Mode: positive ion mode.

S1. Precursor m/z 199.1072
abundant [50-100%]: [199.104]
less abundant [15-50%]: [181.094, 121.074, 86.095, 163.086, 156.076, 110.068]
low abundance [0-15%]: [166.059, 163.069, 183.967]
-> Precursor loses 2 H2O to 163.086. Fragments with one fitting formula: 86.095 C5H12N+. No formula scored well. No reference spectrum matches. Observed at 32 s.

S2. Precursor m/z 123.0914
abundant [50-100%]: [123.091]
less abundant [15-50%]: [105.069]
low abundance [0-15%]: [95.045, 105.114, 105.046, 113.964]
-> Best ion formula, uncertain: C7H11N2+. A better scan would help confirm this. Observed at 109 s.

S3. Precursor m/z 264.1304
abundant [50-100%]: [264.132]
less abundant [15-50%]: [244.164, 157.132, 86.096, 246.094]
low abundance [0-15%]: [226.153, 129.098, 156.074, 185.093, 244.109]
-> Composition C11H19N3NaO3+; not identified further. Another ion of the same compound would help confirm this. Observed at 62 s.

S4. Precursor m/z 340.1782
abundant [50-100%]: [110.070 [C5H8N3+], 244.126, 155.089, 323.148 [C18H19N4O2+ loss of NH3]]
less abundant [15-50%]: [266.127 [C16H16N3O+ loss of C2H6N2O], 147.076, 130.048, 227.100, 120.079 [C8H10N+], 221.104 [C10H13N4O2+]]
-> [M+H]+ of C18H21N5O2; best candidate, uncertain: Alogliptin, Cn1c(=O)cc(N2CCCC(N)C2)n(Cc2ccccc2C#N)c1=O. A better scan would help confirm this. (p = 0.56). Observed at 56 s.
Chance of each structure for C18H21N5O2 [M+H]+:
- 56% Alogliptin, Cn1c(=O)cc(N2CCCC(N)C2)n(Cc2ccccc2C#N)c1=O
- 44% none of these

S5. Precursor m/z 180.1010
abundant [50-100%]: [121.063 [C8H9O+ loss of C2H5NO]]
less abundant [15-50%]: [180.102 [C10H14NO2+ precursor]]
low abundance [0-15%]: [93.068 [C7H9+ loss of C3H5NO2], 122.074, 138.084, 177.061, 151.121, 154.070, 121.041, 172.025]
-> Best ion formula, uncertain: C10H14NO2+. (p = 0.84). Observed at 103 s.

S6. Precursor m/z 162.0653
abundant [50-100%]: [162.065 [C8H8N3O+ precursor], 120.055 [C6H6N3+ loss of C2H2O]]
low abundance [0-15%]: [144.056 [C8H6N3+ loss of H2O], 121.056, 148.023, 145.055, 94.043, 115.996, 125.035, 134.989]
-> Ion C8H8N3O+, likely [M+H]+ of C8H7N3O; structure open. A better scan would help confirm this. (p = 0.92). Observed at 45 s.
Chance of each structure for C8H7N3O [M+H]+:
- 17% 4-Acetylimidazo[4,5-c]pyridine, CC(=O)c1nccc2nc[nH]c12
- 3% 1-(7H-pyrrolo[2,3-d]pyrimidin-4-yl)ethanone, CC(=O)c1ncnc2[nH]ccc12
- 80% none of these

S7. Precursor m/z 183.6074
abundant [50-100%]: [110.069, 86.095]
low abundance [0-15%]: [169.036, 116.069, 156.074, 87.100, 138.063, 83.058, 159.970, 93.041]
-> No formula scored well. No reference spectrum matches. Observed at 32 s.

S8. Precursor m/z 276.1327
abundant [50-100%]: [120.079 [C8H10N+]]
less abundant [15-50%]: [259.106 [C14H15N2O3+ loss of NH3], 231.111 [C13H15N2O2+ loss of CH3NO], 84.044 [C4H6NO+]]
low abundance [0-15%]: [175.090, 156.074, 158.085, 186.093, 136.079, 86.096 [C5H12N+]]
-> Composition C14H18N3O3+; not identified further. Likely class: Carboxylic acids and derivatives. A better scan would help confirm this. (p = 0.95). Observed at 73 s.
Chance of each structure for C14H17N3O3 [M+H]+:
- 30% Cyclo(S-Phe-S-Gln), NC(=O)CCC1NC(=O)C(Cc2ccccc2)NC1=O
- 70% none of these

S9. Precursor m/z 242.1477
abundant [50-100%]: [225.121 [C11H17N2O3+ loss of NH3], 197.126 [C10H17N2O2+ loss of CH3NO], 86.095 [C5H12N+]]
less abundant [15-50%]: [84.044 [C4H6NO+]]
low abundance [0-15%]: [129.064 [C5H9N2O2+], 226.123, 198.126, 242.146, 124.111, 141.069]
-> [M+H]+ of C11H19N3O3; a weak lead is CC(C)CC1NC(=O)C(CCC(N)=O)NC1=O or something close to it. Likely class: Carboxylic acids and derivatives. (p = 0.62). Observed at 61 s.
Chance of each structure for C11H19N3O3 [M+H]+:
- 62% CC(C)CC1NC(=O)C(CCC(N)=O)NC1=O
- 3% 3-(5-butan-2-yl-3,6-dioxopiperazin-2-yl)propanamide, CCC(C)C1NC(=O)C(CCC(N)=O)NC1=O (in silico)
- 35% none of these

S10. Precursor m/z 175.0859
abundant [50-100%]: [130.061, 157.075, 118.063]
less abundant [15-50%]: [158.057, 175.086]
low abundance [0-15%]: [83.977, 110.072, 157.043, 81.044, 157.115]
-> Composition C10H11N2O+; not identified further. A better scan would help confirm this. Some main peaks are unassigned, so the spectrum may be mixed. Observed at 50 s.

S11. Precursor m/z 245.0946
abundant [50-100%]: [181.096 [C9H13N2O2+ loss of CH4OS]]
less abundant [15-50%]: [125.070 [C6H9N2O+]]
low abundance [0-15%]: [182.101, 84.080 [C5H10N+], 153.104, 129.101 [C6H13N2O+], 121.061, 147.109, 113.098, 98.061]
-> [M+H]+ of C10H16N2O3S; a weak lead is Cyclo(L-Pro-OMet), C[S+]([O-])CCC1NC(=O)C2CCCN2C1=O or something close to it. Likely class: Carboxylic acids and derivatives. (p = 0.58). Observed at 35 s.
Chance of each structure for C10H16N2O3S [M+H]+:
- 58% Cyclo(L-Pro-OMet), C[S+]([O-])CCC1NC(=O)C2CCCN2C1=O
- 42% none of these

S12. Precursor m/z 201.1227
abundant [50-100%]: [201.122 [C9H17N2O3+ precursor], 86.095 [C5H12N+], 173.127 [C8H17N2O2+ loss of CO]]
less abundant [15-50%]: [153.100]
low abundance [0-15%]: [156.102 [C8H14NO2+ loss of CH3NO], 183.111 [C9H15N2O2+ loss of H2O], 128.102, 128.950, 173.100, 132.097]
-> Ion C9H17N2O3+, likely [M+H]+ of C9H16N2O3; structure open. A better scan would help confirm this. (p = 0.74). Observed at 39 s.
Chance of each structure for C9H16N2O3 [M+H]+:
- 12% CC(C)CC1N=C(O)C(CO)N=C1O
- 88% none of these

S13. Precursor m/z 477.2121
abundant [50-100%]: [144.080 [C10H10N+], 217.096 [C12H13N2O2+]]
low abundance [0-15%]: [283.105, 218.099, 145.082, 143.071 [C7H11O3+], 284.109, 219.099]
-> Best ion formula, uncertain: C26H29N4O5+. (p = 0.67). Observed at 90 s.

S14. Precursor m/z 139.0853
abundant [50-100%]: [139.087 [C7H11N2O+ precursor]]
less abundant [15-50%]: [121.075 [C7H9N2+ loss of H2O]]
low abundance [0-15%]: [108.067, 96.080 [C6H10N+ loss of HNCO], 96.071, 111.091 [C6H11N2+ loss of CO], 119.016, 95.062 [C5H7N2+ loss of C2H4O], 85.076 [C4H9N2+ loss of C3H2O]]
-> Best ion formula, uncertain: C7H11N2O+. A better scan would help confirm this. (p = 0.78). Observed at 82 s.

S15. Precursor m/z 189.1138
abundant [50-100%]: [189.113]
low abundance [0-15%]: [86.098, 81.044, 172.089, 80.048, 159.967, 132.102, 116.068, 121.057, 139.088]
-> Best ion formula, uncertain: C10H13N4+. A better scan would help confirm this. Observed at 35 s.

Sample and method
Instrument: maXis 4G
This injection: run type: blank
Data set: AMG Bloom Attack
